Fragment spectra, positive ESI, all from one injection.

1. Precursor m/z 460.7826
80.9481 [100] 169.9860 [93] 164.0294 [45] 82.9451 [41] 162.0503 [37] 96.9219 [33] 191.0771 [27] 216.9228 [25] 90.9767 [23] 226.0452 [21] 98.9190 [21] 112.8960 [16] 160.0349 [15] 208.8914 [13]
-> Likely inorganic or metal-containing ion. tR 15 s.

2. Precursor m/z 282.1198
150.0776 [100](C6H8N5+) 151.0616 [42](C6H7N4O+) 282.1198 [21](precursor) 120.0810 [7](C8H10N+) 151.0810 [7] 137.0462 [6](C5H5N4O+) 114.1030 [3]
-> Ion formula probably C11H16N5O4+. tR 29 s.

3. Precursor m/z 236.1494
113.0599 [100](C6H9O2+) 120.0811 [54](C8H10N+) 192.1023 [31] 115.0392 [22](C5H7O3+) 86.0966 [20](C5H12N+) 126.1281 [16](C8H16N+) 201.1126 [12](C10H17O4+) 105.0913 [11](C5H13O2+) 87.0441 [11](C4H7O2+) 69.0703 [10](C5H9+) 166.0865 [8](C9H12NO2+) 87.0805 [8](C5H11O+) 91.8901 [7] 91.8871 [6]
-> Ion formula probably C10H22NO5+. tR 164 s.
Chance of each structure for C10H18O5 [M+NH4]+: 0.30 2-[2-(2-hydroxyethoxy)ethoxy]ethyl 2-methylprop-2-enoate, C=C(C)C(=O)OCCOCCOCCO; 0.70 none of these

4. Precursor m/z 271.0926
139.0507 [100](C6H7N2O2+) 212.1034 [26] 135.0034 [25](C2H3N2O5+) 140.0347 [18](C6H6NO3+) 104.9925 [12] 166.0978 [10] 80.9480 [8] 140.0540 [7] 271.0921 [5](precursor) 116.9924 [5](C2HN2O4+) 61.0402 [5] 85.0285 [5](C4H5O2+) 229.1299 [4] 213.0011 [4]
-> Likely formula C11H14N2O6 ([M+H]+, ion C11H15N2O6+). tR 25 s.
Chance of each structure for C11H14N2O6 [M+H]+: 0.09 1 Beta-ribofuranosylpyridin-4-one 3-carboxamide, NC(=O)c1cn(C2OC(CO)C(O)C2O)ccc1=O; 0.07 NC(=O)c1cccn(C2OC(CO)C(O)C2O)c1=O; 0.84 none of these

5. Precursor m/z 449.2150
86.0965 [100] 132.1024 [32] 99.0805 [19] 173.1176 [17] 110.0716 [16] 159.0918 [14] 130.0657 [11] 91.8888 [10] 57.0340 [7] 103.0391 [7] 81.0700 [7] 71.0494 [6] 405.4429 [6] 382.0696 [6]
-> Fragments with one fitting formula: 173.1176 C9H17O3+, 159.0918 C10H11N2+, 132.1024 C6H14NO2+, 130.0657 C9H8N+, 110.0716 C5H8N3+, 103.0391 C4H7O3+, 99.0805 C6H11O+, 86.0965 C5H12N+, 81.0700 C6H9+, 71.0494 C4H7O+, 57.0340 C3H5O+. Formula candidates: C20H29N6O6+ (74% of fragment height). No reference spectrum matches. tR 162 s.

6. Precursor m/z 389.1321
149.0235 [100](C8H5O3+) 389.1322 [71](precursor) 269.0895 [16](C13H14N2NaO3+) 71.0858 [13](C5H11+) 57.0704 [11](C4H9+) 227.0792 [10](C11H12N2NaO2+) 167.0340 [9](C8H7O4+) 143.0317 [8](C4H8NaO4+) 182.0582 [8](C10H9NNaO+) 210.0530 [7](C11H9NNaO2+) 202.0689 [7](C6H13NNaO5+) 214.0688 [5](C7H13NNaO5+) 164.9208 [5] 309.1207 [5](C16H18N2NaO3+)
-> Likely formula C17H22N2O7 ([M+Na]+, ion C17H22N2NaO7+). tR 55 s.
Chance of each structure for C17H22N2O7 [M+Na]+: 0.15 O=C(O)C(Cc1c[nH]c2ccccc12)NC1OC(CO)C(O)C(O)C1O; 0.09 O=CC(NC(Cc1c[nH]c2ccccc12)C(=O)O)C(O)C(O)C(O)CO (in silico); 0.03 O=C(O)C1Cc2c([nH]c3ccccc23)C(C(O)C(O)C(O)C(O)CO)N1; 0.73 none of these

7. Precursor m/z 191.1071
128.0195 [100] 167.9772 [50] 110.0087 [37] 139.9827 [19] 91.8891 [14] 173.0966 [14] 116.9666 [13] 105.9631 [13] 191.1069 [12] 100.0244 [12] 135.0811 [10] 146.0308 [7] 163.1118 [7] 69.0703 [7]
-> Precursor loses H2O to 173.0966. Fragments with one fitting formula: 163.1118 C11H15O+, 135.0811 C9H11O+, 69.0703 C5H9+. Formula: undetermined. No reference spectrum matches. tR 176 s.

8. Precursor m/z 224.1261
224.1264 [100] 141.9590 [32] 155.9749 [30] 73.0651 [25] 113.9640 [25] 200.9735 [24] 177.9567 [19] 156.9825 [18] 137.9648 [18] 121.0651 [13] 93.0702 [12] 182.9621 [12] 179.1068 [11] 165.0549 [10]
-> Ion formula C10H19NNaO3+; adduct and structure open. Another ion of the same compound would help confirm this. Much of the strong signal is not assigned to this ion. tR 160 s.

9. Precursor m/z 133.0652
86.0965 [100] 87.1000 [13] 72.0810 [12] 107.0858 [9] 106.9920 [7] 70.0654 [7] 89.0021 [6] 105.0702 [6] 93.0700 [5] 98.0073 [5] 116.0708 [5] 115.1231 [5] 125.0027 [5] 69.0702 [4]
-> Fragments with one fitting formula: 105.0702 C8H9+, 93.0700 C7H9+, 86.0965 C5H12N+, 72.0810 C4H10N+, 70.0654 C4H8N+. Formula: undetermined. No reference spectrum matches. tR 155 s.

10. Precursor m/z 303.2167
90.9767 [100] 217.1434 [94](C11H21O4+) 139.1121 [84](C9H15O+) 121.1014 [56](C9H13+) 271.1902 [32](C15H27O4+) 69.0702 [28](C5H9+) 285.2062 [25](C16H29O4+) 81.0700 [18](C6H9+) 88.0757 [14] 149.0964 [14](C10H13O+) 203.1280 [13](C10H19O4+) 218.1468 [13] 111.1169 [10](C8H15+) 284.2948 [9]
-> Likely formula C16H30O5 ([M+H]+, ion C16H31O5+). tR 292 s.
Chance of each structure for C16H30O5 [M+H]+: 0.11 COC(=O)CCCCCCCCC(=O)OCC(C)(C)CO (in silico); 0.89 none of these

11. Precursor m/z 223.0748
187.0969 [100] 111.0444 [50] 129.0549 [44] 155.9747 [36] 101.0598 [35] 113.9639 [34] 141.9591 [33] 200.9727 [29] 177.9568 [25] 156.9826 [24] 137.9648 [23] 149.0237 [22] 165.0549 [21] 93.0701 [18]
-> Fragments with one fitting formula: 129.0549 C6H9O3+, 101.0598 C5H9O2+, 93.0701 C7H9+. Formula: undetermined. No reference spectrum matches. tR 135 s.

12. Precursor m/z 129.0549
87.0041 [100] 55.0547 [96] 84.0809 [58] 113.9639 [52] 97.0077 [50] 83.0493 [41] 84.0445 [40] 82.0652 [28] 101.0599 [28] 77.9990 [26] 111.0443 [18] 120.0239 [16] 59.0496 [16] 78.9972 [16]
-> Precursor loses H2O to 111.0443, CO to 101.0599, CH2O2 to 83.0493, C2H2O3 to 55.0547. Fragments with one fitting formula: 111.0443 C6H7O2+, 101.0599 C5H9O2+, 84.0445 C4H6NO+, 83.0493 C5H7O+, 59.0496 C3H7O+, 55.0547 C4H7+. Formula: undetermined. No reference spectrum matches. tR 181 s.

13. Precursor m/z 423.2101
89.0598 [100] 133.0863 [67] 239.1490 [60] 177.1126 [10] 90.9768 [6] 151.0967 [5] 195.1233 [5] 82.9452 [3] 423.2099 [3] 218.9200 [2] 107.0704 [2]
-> Fragments with one fitting formula: 151.0967 C6H15O4+, 133.0863 C6H13O3+, 89.0598 C4H9O2+. Formula: undetermined. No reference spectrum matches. tR 352 s.

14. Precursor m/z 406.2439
257.1748 [100](C14H25O4+) 135.0033 [27] 59.0496 [20](C3H7O+) 258.1784 [13] 125.0964 [13](C8H13O+) 189.1125 [12](C9H17O4+) 91.8893 [11] 69.0702 [9](C5H9+) 103.0756 [7](C5H11O2+) 201.1128 [6](C10H17O4+) 89.0598 [6](C4H9O2+) 158.1584 [5] 75.0579 [5] 180.8067 [5]
-> Ion formula probably C19H36NO8+. tR 256 s.

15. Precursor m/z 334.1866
90.9767 [100] 158.9642 [53] 71.0859 [39](C5H11+) 59.0496 [36](C3H7O+) 57.0704 [35](C4H9+) 226.9515 [30] 97.0650 [30](C6H9O+) 85.1013 [19](C6H13+) 101.0598 [18](C5H9O2+) 113.0599 [17](C6H9O2+) 99.0443 [11](C5H7O2+) 169.0857 [10](C9H13O3+) 55.0547 [10](C4H7+) 115.0755 [10](C6H11O2+)
-> Ion formula probably C15H28NO7+. Another ion of the same compound would help confirm this. tR 421 s.

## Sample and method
Sample origin: Homo sapiens
Acquired on: Q Exactive
Study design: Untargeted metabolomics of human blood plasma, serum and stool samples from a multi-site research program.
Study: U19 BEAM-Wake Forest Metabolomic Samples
